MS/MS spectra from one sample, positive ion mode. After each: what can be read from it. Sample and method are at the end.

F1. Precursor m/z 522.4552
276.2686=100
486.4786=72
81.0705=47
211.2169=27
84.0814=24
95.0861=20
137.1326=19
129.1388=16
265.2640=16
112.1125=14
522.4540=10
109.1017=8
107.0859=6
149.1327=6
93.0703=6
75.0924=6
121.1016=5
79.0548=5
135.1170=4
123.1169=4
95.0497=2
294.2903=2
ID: Fragments with one fitting formula: 149.1327 C11H17+, 137.1326 C10H17+, 129.1388 C7H17N2+, 121.1016 C9H13+, 112.1125 C7H14N+, 109.1017 C8H13+, 107.0859 C8H11+, 95.0861 C7H11+, 93.0703 C7H9+, 84.0814 C5H10N+, 81.0705 C6H9+, 79.0548 C6H7+, 75.0924 C3H11N2+. Retention time: 498 s.

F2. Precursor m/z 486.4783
276.2686=100 "C19H34N+"
81.0705=92 "C6H9+"
486.4783=32 "C32H60N3+ precursor"
211.2169=25 "C13H27N2+"
95.0860=22 "C7H11+"
112.1124=20 "C7H14N+"
129.1388=19 "C7H17N2+"
265.2639=16 "C17H33N2+"
137.1326=15 "C10H17+"
84.0814=10 "C5H10N+"
121.1014=9 "C9H13+"
75.0923=8 "C3H11N2+"
79.0549=6 "C6H7+"
107.0859=5 "C8H11+"
109.1015=5 "C8H13+"
93.0704=4
149.1327=4
123.1170=3
135.1171=2
ID: Likely formula C32H59N3 ([M+H]+, ion C32H60N3+). Retention time: 499 s.
Ranked candidates for C32H59N3 [M+H]+: CC(C)=CCCC(C)=CCCC(C)=CCNCCCCNCCCNCC=C(C)CCC=C(C)C (in silico) 0.07; CC(C)=CCCC(C)=CCCC(C)=CCNCCCCN(CC=C(C)CCC=C(C)C)CCCN (in silico) 0.03; not listed 0.90

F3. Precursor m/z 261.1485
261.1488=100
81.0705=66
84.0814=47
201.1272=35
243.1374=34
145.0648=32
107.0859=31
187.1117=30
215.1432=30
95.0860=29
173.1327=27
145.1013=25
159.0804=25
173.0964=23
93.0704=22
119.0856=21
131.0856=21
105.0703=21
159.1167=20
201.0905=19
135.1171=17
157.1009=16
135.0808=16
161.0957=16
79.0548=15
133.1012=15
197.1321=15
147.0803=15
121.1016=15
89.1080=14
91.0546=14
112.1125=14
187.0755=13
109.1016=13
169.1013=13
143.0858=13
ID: Mass differences fit CH2O2 to 215.1432, C2H4O2 to 201.1272, CH2O2 + H2O to 197.1321. Fragments with one fitting formula: 173.1327 C13H17+, 169.1013 C13H13+, 145.0648 C10H9O+, 143.0858 C11H11+, 135.1171 C10H15+, 135.0808 C9H11O+, 131.0856 C10H11+, 121.1016 C9H13+, 119.0856 C9H11+, 112.1125 C7H14N+, 109.1016 C8H13+, 107.0859 C8H11+, 105.0703 C8H9+, 95.0860 C7H11+, 93.0704 C7H9+, 91.0546 C7H7+, 89.1080 C4H13N2+, 84.0814 C5H10N+, 81.0705 C6H9+, 79.0548 C6H7+. Retention time: 500 s.

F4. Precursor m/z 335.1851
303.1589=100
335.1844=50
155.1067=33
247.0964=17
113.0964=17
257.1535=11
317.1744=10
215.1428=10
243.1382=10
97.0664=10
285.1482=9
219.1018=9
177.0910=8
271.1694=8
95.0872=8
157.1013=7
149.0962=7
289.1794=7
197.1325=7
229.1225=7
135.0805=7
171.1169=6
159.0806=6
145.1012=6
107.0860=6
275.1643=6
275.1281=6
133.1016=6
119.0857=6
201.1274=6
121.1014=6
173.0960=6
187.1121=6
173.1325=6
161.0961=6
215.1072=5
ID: The ion is C19H27O5+. Retention time: 501 s.

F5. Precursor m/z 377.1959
238.2166=100
377.1959=81 "C21H29O6+ precursor"
359.1862=59 "C21H27O5+ (H2O lost)"
274.1932=43 "C18H26O2+•"
299.1641=41 "C19H23O3+ (C2H6O3 lost)"
81.0706=41 "C6H9+"
327.1594=40 "C20H23O4+ (CH6O2 lost)"
119.0858=38 "C9H11+"
107.0860=38 "C8H11+"
133.1015=37
95.0860=34 "C7H11+"
313.1802=33 "C20H25O3+ (CH2O2 + H2O lost)"
341.1749=33 "C21H25O4+ (2 H2O lost)"
105.0702=33 "C8H9+"
157.1015=32 "C12H13+"
243.1378=32 "C16H19O2+"
239.1432=31 "C17H19O+"
93.0704=31 "C7H9+"
345.1705=31 "C20H25O5+ (CH4O lost)"
317.1748=30 "C19H25O4+ (C2H4O2 lost)"
253.1582=30
281.1538=30 "C19H21O2+ (C2H8O4 lost)"
253.1226=29
159.1168=29 "C12H15+"
109.0653=28 "C7H9O+"
145.1010=27
285.1490=27 "C18H21O3+ (C3H8O3 lost)"
171.1165=27 "C13H15+"
331.1906=27 "C20H27O4+ (CH2O2 lost)"
143.0855=26 "C11H11+"
239.1068=26
317.1386=26 "C18H21O5+ (C3H8O lost)"
131.0856=26 "C10H11+"
211.1132=26 "C15H15O+"
225.1281=26 "C16H17O+"
95.0496=25 "C6H7O+"
ID: The ion is C21H29O6+. Class: Prenol lipids. Retention time: 501 s.

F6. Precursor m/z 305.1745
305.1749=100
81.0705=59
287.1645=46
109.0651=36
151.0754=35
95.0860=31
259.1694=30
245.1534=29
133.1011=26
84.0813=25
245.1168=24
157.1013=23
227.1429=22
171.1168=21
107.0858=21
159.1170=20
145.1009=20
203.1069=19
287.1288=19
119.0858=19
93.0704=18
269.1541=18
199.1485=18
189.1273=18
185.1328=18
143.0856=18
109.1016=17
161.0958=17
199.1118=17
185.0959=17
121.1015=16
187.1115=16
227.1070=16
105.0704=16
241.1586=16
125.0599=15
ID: Mass differences fit H2O to 287.1645, CH2O2 to 259.1694, C2H4O2 to 245.1534, C6H10O4 to 159.1170. Fragments with one fitting formula: 171.1168 C13H15+, 159.1170 C12H15+, 157.1013 C12H13+, 143.0856 C11H11+, 125.0599 C7H9O2+, 121.1015 C9H13+, 119.0858 C9H11+, 109.1016 C8H13+, 109.0651 C7H9O+, 107.0858 C8H11+, 105.0704 C8H9+, 95.0860 C7H11+, 93.0704 C7H9+, 84.0813 C5H10N+, 81.0705 C6H9+. Retention time: 502 s.

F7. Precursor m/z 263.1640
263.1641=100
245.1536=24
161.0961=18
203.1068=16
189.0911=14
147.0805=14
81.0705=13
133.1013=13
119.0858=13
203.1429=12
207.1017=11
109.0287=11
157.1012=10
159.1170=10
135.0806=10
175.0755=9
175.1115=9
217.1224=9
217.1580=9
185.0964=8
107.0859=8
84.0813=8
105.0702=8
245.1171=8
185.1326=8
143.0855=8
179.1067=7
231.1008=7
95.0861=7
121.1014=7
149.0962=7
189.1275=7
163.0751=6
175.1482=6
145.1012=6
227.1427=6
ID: Mass differences fit H2O to 245.1536, C2H6O to 217.1224, C4H8 to 207.1017, C2H4O2 to 203.1429. Fragments with one fitting formula: 161.0961 C11H13O+, 159.1170 C12H15+, 157.1012 C12H13+, 149.0962 C10H13O+, 147.0805 C10H11O+, 143.0855 C11H11+, 135.0806 C9H11O+, 121.1014 C9H13+, 119.0858 C9H11+, 109.0287 C6H5O2+, 107.0859 C8H11+, 105.0702 C8H9+, 95.0861 C7H11+, 84.0813 C5H10N+, 81.0705 C6H9+. Retention time: 503 s.

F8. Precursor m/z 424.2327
220.1777=100
389.1983=92 "C22H29O6+ (H2O + NH3 lost)"
219.1742=74 "C15H23O+"
329.1755=71 "C20H25O4+ (C2H9NO3 lost)"
407.2111=68
375.1825=66 "C21H27O6+ (CH7NO lost)"
371.1856=55 "C22H27O5+ (2 H2O + NH3 lost)"
81.0705=54 "C6H9+"
389.1498=53
357.1709=53 "C21H25O5+ (CH9NO2 lost)"
343.1908=49 "C21H27O4+ (CH7NO3 lost)"
361.2025=42 "C21H29O5+ (CH5NO2 lost)"
119.0856=41 "C9H11+"
95.0859=40 "C7H11+"
329.1387=40 "C19H21O5+ (C3H13NO2 lost)"
407.1674=39
375.1392=39
311.1648=39 "C20H23O3+"
109.0653=37 "C7H9O+"
406.2748=37
283.1335=35
107.0860=35 "C8H11+"
315.1232=35
157.1015=35 "C12H13+"
297.1486=34 "C19H21O3+"
133.1011=33
347.1492=32 "C19H23O6+ (C3H11NO lost)"
255.1390=31
185.1321=30 "C14H17+"
93.0704=30 "C7H9+"
121.1015=30 "C9H13+"
241.1228=30
301.1439=30
171.1159=29
95.0494=29 "C6H7O+"
283.1697=28 "C19H23O2+"
ID: Likely formula C22H30O7 ([M+NH4]+, ion C22H34NO7+). Retention time: 503 s.
Ranked candidates for C22H30O7 [M+NH4]+: COC1=CC(C)C2CC3OC(=O)CC4C(C)(O)C5OCOC5C(C2(C)C1=O)C34C 0.29; Longikaurin B, C=C1C(=O)C23C(O)C1CCC2C12CCCC(C)(COC(C)=O)C1C(O)C3(O)OC2 0.06; not listed 0.65

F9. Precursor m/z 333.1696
333.1693=100 "C19H25O5+ precursor"
315.1588=55
287.1644=49 "C18H23O3+ (CH2O2 lost)"
273.1488=41 "C17H21O3+ (C2H4O2 lost)"
107.0859=38 "C8H11+"
315.1957=37
255.1376=37
227.1431=36 "C16H19O+"
145.1013=36
81.0705=35 "C6H9+"
171.1168=35 "C13H15+"
185.1326=35 "C14H17+"
213.1277=34 "C15H17O+"
157.1014=34 "C12H13+"
269.1540=34 "C18H21O2+ (CH2O2 + H2O lost)"
119.0858=32 "C9H11+"
95.0859=31 "C7H11+"
133.1011=28
93.0705=27 "C7H9+"
241.1224=27 "C16H17O2+ (C3H8O3 lost)"
199.1126=27 "C14H15O+"
105.0702=27 "C8H9+"
173.0958=27 "C12H13O+"
301.1445=26 "C18H21O4+ (CH4O lost)"
297.1854=26
109.1017=26 "C8H13+"
143.0856=26 "C11H11+"
159.1167=25 "C12H15+"
187.1121=25 "C13H15O+"
209.1324=25 "C16H17+"
161.0960=24 "C11H13O+"
109.0652=24 "C7H9O+"
297.1487=24 "C19H21O3+ (2 H2O lost)"
149.0961=23 "C10H13O+"
131.0857=23 "C10H11+"
121.1013=22 "C9H13+"
ID: The ion is C19H25O5+. Retention time: 503 s.

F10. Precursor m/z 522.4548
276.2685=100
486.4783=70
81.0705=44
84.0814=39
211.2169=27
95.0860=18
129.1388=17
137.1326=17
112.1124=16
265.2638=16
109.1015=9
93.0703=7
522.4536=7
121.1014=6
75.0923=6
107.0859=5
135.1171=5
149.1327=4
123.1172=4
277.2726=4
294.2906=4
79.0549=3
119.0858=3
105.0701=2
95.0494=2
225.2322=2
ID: Fragments with one fitting formula: 137.1326 C10H17+, 129.1388 C7H17N2+, 121.1014 C9H13+, 112.1124 C7H14N+, 109.1015 C8H13+, 95.0860 C7H11+, 93.0703 C7H9+, 84.0814 C5H10N+, 81.0705 C6H9+, 75.0923 C3H11N2+. Retention time: 504 s.

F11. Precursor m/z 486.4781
276.2686=100 "C19H34N+"
81.0705=99 "C6H9+"
486.4778=38 "C32H60N3+ precursor"
211.2170=25 "C13H27N2+"
95.0860=23 "C7H11+"
112.1124=22 "C7H14N+"
129.1388=18 "C7H17N2+"
84.0814=16 "C5H10N+"
137.1324=15 "C10H17+"
265.2637=14 "C17H33N2+"
121.1015=12 "C9H13+"
109.1016=10 "C8H13+"
107.0859=9 "C8H11+"
75.0924=9 "C3H11N2+"
79.0547=9 "C6H7+"
93.0703=7 "C7H9+"
95.0495=6
109.0652=6
105.0702=5 "C8H9+"
119.0857=5 "C9H11+"
123.1171=5 "C9H15+"
123.0809=5
149.1329=4 "C11H17+"
149.0963=4
173.0962=4
121.0651=4
135.1172=4 "C10H15+"
437.1829=4
451.1953=4
133.1011=4
135.0805=4
191.1063=4
99.0445=3
159.1167=3
177.0909=3
167.0708=3
ID: Likely formula C32H59N3 ([M+H]+, ion C32H60N3+). Retention time: 505 s.
Ranked candidates for C32H59N3 [M+H]+: CC(C)=CCCC(C)=CCCC(C)=CCNCCCCNCCCNCC=C(C)CCC=C(C)C (in silico) 0.07; CC(C)=CCCC(C)=CCCC(C)=CCNCCCCN(CC=C(C)CCC=C(C)C)CCCN (in silico) 0.03; not listed 0.90

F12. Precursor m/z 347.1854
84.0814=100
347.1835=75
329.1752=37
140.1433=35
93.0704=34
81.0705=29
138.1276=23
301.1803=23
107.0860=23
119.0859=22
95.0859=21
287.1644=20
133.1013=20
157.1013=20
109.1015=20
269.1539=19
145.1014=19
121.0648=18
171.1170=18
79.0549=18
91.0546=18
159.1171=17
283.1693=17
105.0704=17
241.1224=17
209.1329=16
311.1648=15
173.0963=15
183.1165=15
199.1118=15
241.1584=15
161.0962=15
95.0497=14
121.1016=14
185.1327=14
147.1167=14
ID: Mass differences fit H2O to 329.1752, CH2O2 to 301.1803, C2H4O2 to 287.1644, CH2O2 + H2O to 283.1693. Fragments with one fitting formula: 171.1170 C13H15+, 161.0962 C11H13O+, 159.1171 C12H15+, 157.1013 C12H13+, 147.1167 C11H15+, 140.1433 C9H18N+, 121.1016 C9H13+, 121.0648 C8H9O+, 119.0859 C9H11+, 109.1015 C8H13+, 107.0860 C8H11+, 105.0704 C8H9+, 95.0859 C7H11+, 95.0497 C6H7O+, 93.0704 C7H9+, 91.0546 C7H7+, 84.0814 C5H10N+, 81.0705 C6H9+, 79.0549 C6H7+. Retention time: 505 s.

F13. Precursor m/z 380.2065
363.1798=100
345.1702=86 "C20H25O5+ (H2O + NH3 lost)"
285.1482=63
317.1756=62 "C19H25O4+ (CH5NO2 lost)"
299.1649=51 "C19H23O3+ (CH7NO3 lost)"
331.1545=46 "C19H23O5+ (CH7NO lost)"
257.1538=46 "C17H21O2+"
243.1379=43 "C16H19O2+"
303.1596=40 "C18H23O4+ (C2H7NO2 lost)"
241.1586=40 "C17H21O+"
313.1440=36 "C19H21O4+ (CH9NO2 lost)"
348.2678=36
208.1332=34 "C12H18NO2+"
203.1066=30 "C13H15O2+"
267.1384=29 "C18H19O2+"
81.0706=28 "C6H9+"
271.1677=27
95.0861=27 "C7H11+"
345.2076=26
161.0960=25 "C11H13O+"
107.0860=24 "C8H11+"
93.0705=24 "C7H9+"
171.1171=24 "C13H15+"
239.1437=23 "C17H19O+"
215.1434=23 "C15H19O+"
157.1012=23 "C12H13+"
271.1368=23
119.0858=23 "C9H11+"
173.0963=23 "C12H13O+"
327.1588=22
229.1223=21 "C15H17O2+"
105.0701=20 "C8H9+"
187.1115=20 "C13H15O+"
199.1117=20 "C14H15O+"
225.1287=20
133.1010=19
ID: The ion is C20H30NO6+. Retention time: 508 s.

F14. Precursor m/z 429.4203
276.2684=100 "C19H34N+"
429.4202=54 "C29H53N2+ precursor"
137.1325=40 "C10H17+"
208.2060=38 "C14H26N+"
81.0704=27 "C6H9+"
95.0860=24 "C7H11+"
138.1277=16 "C9H16N+"
140.1434=15 "C9H18N+"
109.1015=14 "C8H13+"
149.1325=12 "C11H17+"
135.1169=8 "C10H15+"
123.1170=7 "C9H15+"
154.1590=7 "C10H20N+"
121.1014=7 "C9H13+"
84.0813=6 "C5H10N+"
107.0859=6 "C8H11+"
93.0703=5 "C7H9+"
205.1953=4
79.0548=3
ID: Tentatively CC(C)=CCNCCCCN(CC=C(C)C)CC1C(C)=CCC2C(C)(C)CCCC12C or a related isomer (C29H52N2, [M+H]+). Retention time: 509 s.
Ranked candidates for C29H52N2 [M+H]+: CC(C)=CCNCCCCN(CC=C(C)C)CC1C(C)=CCC2C(C)(C)CCCC12C 0.19; CC(C)=CCCC(C)=CCCC(C)=CCNCCCCNCC=C(C)CCC=C(C)C (in silico) 0.10; not listed 0.71

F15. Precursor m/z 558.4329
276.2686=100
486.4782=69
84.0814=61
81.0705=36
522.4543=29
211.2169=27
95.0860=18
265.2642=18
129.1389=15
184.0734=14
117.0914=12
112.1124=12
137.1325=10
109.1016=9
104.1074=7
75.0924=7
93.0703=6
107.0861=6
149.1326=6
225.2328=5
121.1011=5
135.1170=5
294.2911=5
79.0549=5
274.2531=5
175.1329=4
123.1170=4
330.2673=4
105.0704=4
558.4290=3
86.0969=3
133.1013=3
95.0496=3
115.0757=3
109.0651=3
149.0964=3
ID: Fragments with one fitting formula: 149.1326 C11H17+, 137.1325 C10H17+, 129.1389 C7H17N2+, 121.1011 C9H13+, 117.0914 C6H13O2+, 112.1124 C7H14N+, 109.1016 C8H13+, 107.0861 C8H11+, 104.1074 C5H14NO+, 95.0860 C7H11+, 93.0703 C7H9+, 84.0814 C5H10N+, 81.0705 C6H9+, 75.0924 C3H11N2+. Retention time: 513 s.

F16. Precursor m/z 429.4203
276.2686=100 "C19H34N+"
137.1326=58 "C10H17+"
429.4204=53 "C29H53N2+ precursor"
208.2061=35 "C14H26N+"
81.0705=32 "C6H9+"
95.0861=28 "C7H11+"
138.1279=15 "C9H16N+"
140.1434=15 "C9H18N+"
109.1015=14 "C8H13+"
149.1325=10 "C11H17+"
135.1170=8 "C10H15+"
84.0814=8 "C5H10N+"
107.0860=8 "C8H11+"
154.1592=7 "C10H20N+"
93.0704=7 "C7H9+"
121.1014=7 "C9H13+"
123.1171=6 "C9H15+"
79.0549=4
205.1957=3
133.1010=2
119.0858=2
109.0651=2
83.0863=2
ID: Tentatively CC(C)=CCNCCCCN(CC=C(C)C)CC1C(C)=CCC2C(C)(C)CCCC12C or a related isomer (C29H52N2, [M+H]+). Retention time: 516 s.
Ranked candidates for C29H52N2 [M+H]+: CC(C)=CCNCCCCN(CC=C(C)C)CC1C(C)=CCC2C(C)(C)CCCC12C 0.19; CC(C)=CCCC(C)=CCCC(C)=CCNCCCCNCC=C(C)CCC=C(C)C (in silico) 0.10; not listed 0.71

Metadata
Source given for the study: environmental samples
Instrument: Q Exactive
Preparation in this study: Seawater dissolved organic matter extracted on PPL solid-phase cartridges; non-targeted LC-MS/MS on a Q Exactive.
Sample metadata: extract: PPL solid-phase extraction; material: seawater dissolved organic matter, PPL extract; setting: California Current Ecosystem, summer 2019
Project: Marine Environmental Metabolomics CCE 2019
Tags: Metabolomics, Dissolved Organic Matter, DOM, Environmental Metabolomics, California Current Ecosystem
